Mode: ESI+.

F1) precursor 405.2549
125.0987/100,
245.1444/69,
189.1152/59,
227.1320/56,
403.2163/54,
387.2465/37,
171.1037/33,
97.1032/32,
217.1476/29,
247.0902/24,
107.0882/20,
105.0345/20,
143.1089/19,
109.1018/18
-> Neutral losses: H2O to 387.2465. By mass alone: 109.1018 C8H13+, 97.1032 C7H13+. Formula: undetermined. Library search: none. RT = 4.7 min

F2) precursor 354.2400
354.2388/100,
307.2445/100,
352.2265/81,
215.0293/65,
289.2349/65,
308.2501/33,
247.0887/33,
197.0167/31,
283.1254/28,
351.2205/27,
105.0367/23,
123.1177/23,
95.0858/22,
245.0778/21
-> By mass alone: 123.1177 C9H15+. Formula: undetermined. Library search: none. RT = 4.7 min

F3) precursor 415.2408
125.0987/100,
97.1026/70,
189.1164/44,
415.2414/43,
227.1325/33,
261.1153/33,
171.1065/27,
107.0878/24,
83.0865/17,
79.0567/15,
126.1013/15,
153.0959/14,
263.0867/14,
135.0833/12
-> By mass alone: 97.1026 C7H13+, 83.0865 C6H11+. Formula: undetermined. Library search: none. RT = 4.8 min

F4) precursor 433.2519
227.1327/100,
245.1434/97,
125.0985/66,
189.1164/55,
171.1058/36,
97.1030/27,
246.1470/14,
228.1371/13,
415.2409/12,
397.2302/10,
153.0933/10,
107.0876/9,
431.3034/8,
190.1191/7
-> Neutral losses: H2O to 415.2409, 2 H2O to 397.2302. By mass alone: 97.1030 C7H13+. Formula: undetermined. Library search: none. RT = 4.8 min

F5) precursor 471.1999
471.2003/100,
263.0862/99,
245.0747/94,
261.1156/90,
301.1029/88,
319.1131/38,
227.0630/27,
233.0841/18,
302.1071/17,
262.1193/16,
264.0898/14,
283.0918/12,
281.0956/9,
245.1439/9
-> Candidate ion formulas, none certain: C21H31N2O10+, score 0.09. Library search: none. RT = 4.9 min

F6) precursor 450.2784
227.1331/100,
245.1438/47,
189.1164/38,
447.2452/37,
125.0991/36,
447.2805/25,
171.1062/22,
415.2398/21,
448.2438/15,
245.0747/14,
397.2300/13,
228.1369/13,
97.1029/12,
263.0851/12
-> Neutral losses: H2O + NH3 to 415.2398. By mass alone: 97.1029 C7H13+. Formula: undetermined. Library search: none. RT = 4.9 min

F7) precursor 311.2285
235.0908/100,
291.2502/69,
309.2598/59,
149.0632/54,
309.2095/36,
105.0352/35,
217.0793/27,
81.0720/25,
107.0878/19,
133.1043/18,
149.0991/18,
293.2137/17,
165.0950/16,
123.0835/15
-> Formula: undetermined. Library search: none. RT = 4.9 min

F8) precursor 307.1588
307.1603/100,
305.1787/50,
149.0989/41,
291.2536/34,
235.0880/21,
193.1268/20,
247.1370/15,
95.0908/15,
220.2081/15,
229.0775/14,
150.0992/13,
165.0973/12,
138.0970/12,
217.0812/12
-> Neutral losses: C2H4O2 to 247.1370. Formula: undetermined. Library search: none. RT = 5.0 min

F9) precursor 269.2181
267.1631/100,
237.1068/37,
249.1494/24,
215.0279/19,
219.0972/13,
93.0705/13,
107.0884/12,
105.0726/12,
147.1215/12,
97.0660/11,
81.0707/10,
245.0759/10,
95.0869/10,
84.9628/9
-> Formula: undetermined. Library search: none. RT = 5.1 min

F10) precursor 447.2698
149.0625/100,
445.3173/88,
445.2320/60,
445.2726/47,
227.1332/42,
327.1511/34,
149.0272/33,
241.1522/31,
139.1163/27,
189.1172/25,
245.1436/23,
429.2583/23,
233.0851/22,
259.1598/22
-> Neutral losses: H2O to 429.2583. Formula: undetermined. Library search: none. RT = 5.1 min

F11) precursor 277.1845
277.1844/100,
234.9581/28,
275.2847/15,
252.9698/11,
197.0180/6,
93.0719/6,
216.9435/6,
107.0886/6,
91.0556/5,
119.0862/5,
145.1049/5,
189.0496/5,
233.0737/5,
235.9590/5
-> By mass alone: 93.0719 C7H9+. Formula: undetermined. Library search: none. RT = 5.2 min

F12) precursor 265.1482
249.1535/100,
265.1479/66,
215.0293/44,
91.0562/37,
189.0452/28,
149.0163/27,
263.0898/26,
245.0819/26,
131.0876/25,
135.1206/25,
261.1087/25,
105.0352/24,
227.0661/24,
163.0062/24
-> Formula: undetermined. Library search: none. RT = 5.3 min

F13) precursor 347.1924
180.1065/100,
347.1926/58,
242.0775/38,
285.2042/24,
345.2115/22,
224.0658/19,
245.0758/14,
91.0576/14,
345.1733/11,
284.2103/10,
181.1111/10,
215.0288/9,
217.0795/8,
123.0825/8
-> By mass alone: 123.0825 C8H11O+. Formula: undetermined. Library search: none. RT = 5.3 min

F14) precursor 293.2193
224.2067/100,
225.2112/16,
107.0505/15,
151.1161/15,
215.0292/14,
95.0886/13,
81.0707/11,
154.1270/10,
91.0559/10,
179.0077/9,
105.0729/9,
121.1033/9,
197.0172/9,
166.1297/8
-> By mass alone: 81.0707 C6H9+. Formula: undetermined. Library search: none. RT = 5.5 min

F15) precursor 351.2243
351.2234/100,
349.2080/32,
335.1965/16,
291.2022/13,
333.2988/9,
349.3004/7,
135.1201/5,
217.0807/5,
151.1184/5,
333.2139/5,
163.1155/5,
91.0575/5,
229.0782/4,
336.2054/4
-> Neutral losses: H2O to 333.2139, C2H4O2 to 291.2022. Formula: undetermined. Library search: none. RT = 5.5 min

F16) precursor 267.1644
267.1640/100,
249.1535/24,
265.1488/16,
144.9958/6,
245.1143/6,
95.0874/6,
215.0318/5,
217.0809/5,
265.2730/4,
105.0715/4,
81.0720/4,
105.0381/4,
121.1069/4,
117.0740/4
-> Neutral losses: H2O to 249.1535, C6H10O4 to 121.1069. By mass alone: 95.0874 C7H11+. Candidate ion formulas, none certain: C12H27O4S+, score 0.30. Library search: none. RT = 5.5 min

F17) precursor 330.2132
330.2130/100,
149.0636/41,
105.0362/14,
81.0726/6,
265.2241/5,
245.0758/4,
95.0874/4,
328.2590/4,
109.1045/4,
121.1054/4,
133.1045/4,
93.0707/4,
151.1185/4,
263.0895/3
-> By mass alone: 95.0874 C7H11+, 93.0707 C7H9+. Formula: undetermined. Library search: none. RT = 5.6 min

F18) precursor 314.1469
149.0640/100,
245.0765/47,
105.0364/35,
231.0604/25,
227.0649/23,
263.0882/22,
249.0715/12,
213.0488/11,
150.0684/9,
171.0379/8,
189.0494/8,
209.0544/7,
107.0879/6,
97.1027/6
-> By mass alone: 97.1027 C7H13+. Formula: undetermined. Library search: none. RT = 5.6 min

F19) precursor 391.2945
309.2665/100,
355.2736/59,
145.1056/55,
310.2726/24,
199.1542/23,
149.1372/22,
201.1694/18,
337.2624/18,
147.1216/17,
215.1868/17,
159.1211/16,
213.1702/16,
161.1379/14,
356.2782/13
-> Neutral losses: 2 H2O to 355.2736, 3 H2O to 337.2624. Formula: undetermined. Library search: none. RT = 5.6 min

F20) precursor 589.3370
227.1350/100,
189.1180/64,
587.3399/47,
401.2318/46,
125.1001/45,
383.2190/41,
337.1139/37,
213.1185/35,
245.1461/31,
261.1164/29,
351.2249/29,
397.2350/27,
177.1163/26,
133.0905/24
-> Formula: undetermined. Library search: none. RT = 5.6 min

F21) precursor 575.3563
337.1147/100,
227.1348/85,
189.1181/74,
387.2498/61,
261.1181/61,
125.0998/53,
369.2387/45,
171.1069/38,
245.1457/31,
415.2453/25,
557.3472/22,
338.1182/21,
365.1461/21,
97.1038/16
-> Neutral losses: H2O to 557.3472. Formula: undetermined. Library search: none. RT = 5.7 min

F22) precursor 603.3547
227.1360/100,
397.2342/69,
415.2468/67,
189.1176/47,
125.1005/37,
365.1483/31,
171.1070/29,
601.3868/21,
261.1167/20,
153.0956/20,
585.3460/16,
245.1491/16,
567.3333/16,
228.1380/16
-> Neutral losses: H2O to 585.3460, 2 H2O to 567.3333. Formula: undetermined. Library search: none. RT = 5.8 min

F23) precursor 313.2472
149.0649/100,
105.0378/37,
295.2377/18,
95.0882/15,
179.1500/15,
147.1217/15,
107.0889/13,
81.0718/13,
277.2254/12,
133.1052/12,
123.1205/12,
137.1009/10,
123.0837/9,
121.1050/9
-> Neutral losses: H2O to 295.2377, 2 H2O to 277.2254. By mass alone: 81.0718 C6H9+. Formula: undetermined. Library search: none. RT = 5.9 min

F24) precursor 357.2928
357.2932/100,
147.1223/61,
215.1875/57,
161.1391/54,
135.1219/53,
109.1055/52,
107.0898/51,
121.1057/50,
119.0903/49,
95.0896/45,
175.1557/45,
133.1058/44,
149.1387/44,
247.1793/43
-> By mass alone: 161.1391 C6H17N4O+, 149.1387 C5H17N4O+. Formula: undetermined. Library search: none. RT = 6.0 min

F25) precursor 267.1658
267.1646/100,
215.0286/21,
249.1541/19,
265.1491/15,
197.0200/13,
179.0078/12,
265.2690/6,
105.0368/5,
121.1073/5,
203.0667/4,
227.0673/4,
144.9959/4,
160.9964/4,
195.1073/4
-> Neutral losses: H2O to 249.1541, C6H10O4 to 121.1073. Formula: undetermined. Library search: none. RT = 6.2 min

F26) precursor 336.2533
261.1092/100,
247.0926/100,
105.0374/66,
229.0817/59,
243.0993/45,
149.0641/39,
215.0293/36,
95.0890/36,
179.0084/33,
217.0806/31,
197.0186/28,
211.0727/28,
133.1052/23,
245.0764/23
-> Tentative composition C20H34NO3+. Much of the strong signal is not assigned to this ion. RT = 6.2 min

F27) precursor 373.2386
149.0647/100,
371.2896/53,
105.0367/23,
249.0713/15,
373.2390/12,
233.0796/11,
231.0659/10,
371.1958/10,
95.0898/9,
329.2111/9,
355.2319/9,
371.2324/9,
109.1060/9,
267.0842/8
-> Tentative composition C21H34NaO4+. Another ion of the same compound would help confirm this. Much of the strong signal is not assigned to this ion. RT = 6.2 min

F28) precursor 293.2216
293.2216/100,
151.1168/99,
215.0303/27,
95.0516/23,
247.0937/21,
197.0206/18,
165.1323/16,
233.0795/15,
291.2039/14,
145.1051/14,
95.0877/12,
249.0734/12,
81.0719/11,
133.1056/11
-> By mass alone: 81.0719 C6H9+. Formula: undetermined. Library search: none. RT = 6.3 min

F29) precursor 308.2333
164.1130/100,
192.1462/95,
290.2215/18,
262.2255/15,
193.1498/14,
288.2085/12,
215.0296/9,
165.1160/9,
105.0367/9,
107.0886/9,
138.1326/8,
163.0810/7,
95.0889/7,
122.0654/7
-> Neutral losses: H2O to 290.2215, CH2O2 to 262.2255. Formula: undetermined. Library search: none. RT = 6.3 min

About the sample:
Source: Homo sapiens
Acquired on: impact
Study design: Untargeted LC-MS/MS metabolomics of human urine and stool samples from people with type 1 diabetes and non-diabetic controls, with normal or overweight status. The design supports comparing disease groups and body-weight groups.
Sample: method: C18 RP-UHPLC, positive mode, Bruker Maxis Impact; material: Urine
Study: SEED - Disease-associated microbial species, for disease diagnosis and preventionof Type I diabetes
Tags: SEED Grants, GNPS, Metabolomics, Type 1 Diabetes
